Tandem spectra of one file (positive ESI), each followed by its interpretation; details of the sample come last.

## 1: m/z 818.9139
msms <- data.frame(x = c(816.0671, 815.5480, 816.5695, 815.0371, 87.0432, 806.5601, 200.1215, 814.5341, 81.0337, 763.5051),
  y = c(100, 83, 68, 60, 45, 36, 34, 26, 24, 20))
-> Low-mass fragments fit 87.0432 C4H7O2+, 81.0337 C5H5O+. RT = 644 s

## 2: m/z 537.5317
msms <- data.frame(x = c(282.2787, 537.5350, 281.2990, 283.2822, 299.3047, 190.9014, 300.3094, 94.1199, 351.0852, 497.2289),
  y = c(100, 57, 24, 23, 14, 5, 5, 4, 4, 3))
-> [M+H]+ of C34H68N2O2; a weak lead is N-[2-(hexadecanoylamino)ethyl]hexadecanamide, CCCCCCCCCCCCCCCC(=O)NCCNC(=O)CCCCCCCCCCCCCCC or something close to it. This scan alone may not settle the call. Confidence 0.51. RT = 564 s.
Fragment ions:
282.2787: C18H36NO+
299.3047: C18H39N2O+
537.5350: C34H69N2O2+ precursor
Structure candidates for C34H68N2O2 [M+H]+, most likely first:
51% N-[2-(hexadecanoylamino)ethyl]hexadecanamide, CCCCCCCCCCCCCCCC(=O)NCCNC(=O)CCCCCCCCCCCCCCC
49% something else

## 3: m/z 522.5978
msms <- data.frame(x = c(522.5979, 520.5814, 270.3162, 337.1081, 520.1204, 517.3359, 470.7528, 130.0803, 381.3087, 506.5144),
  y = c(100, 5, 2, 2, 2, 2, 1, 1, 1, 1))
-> Ion formula probably C36H76N+. RT = 496 s

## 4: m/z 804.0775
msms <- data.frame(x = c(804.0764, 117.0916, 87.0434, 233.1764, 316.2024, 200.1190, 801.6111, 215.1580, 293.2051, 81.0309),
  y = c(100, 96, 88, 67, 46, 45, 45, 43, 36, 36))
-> Low-mass fragments fit 117.0916 C6H13O2+, 87.0434 C4H7O2+. RT = 565 s

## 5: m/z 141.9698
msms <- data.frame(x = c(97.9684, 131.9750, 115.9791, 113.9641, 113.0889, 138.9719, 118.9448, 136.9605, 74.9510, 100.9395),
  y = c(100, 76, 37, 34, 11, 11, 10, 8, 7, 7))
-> Reads as inorganic or metal-containing ion. Confidence 0.80. RT = 767 s

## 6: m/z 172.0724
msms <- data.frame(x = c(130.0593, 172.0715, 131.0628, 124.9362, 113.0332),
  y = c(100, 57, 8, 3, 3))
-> Composition C6H10N3O3+; not identified further. This scan alone may not settle the call. Some main peaks are unassigned, so the spectrum may be mixed. RT = 509 s

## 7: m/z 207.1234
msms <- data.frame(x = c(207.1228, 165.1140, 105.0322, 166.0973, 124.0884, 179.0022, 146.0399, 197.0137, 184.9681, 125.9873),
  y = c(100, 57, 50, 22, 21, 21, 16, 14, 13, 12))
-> Ion formula probably C10H15N4O+. This scan alone may not settle the call. Confidence 0.89. RT = 177 s.
Fragment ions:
105.0322: C5H3N3+•
165.1140: C8H13N4+ loss of C2H2O
166.0973: C8H12N3O+ loss of C2H3N
207.1228: C10H15N4O+ precursor

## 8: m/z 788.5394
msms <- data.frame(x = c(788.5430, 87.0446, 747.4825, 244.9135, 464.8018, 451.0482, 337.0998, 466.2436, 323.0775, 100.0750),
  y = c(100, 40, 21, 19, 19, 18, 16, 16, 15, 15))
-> Low-mass fragments fit 87.0446 C4H7O2+. RT = 398 s

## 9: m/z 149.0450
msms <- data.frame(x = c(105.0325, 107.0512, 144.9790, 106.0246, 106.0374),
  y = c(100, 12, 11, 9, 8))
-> Tentative formulas, best first: C6H5N4O+ (44% of fragment height). RT = 353 s

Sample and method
MS platform: maXis
Run type: blank
Data set: Danone fermentation study
Tags: fecal, fermentation, fermented foods
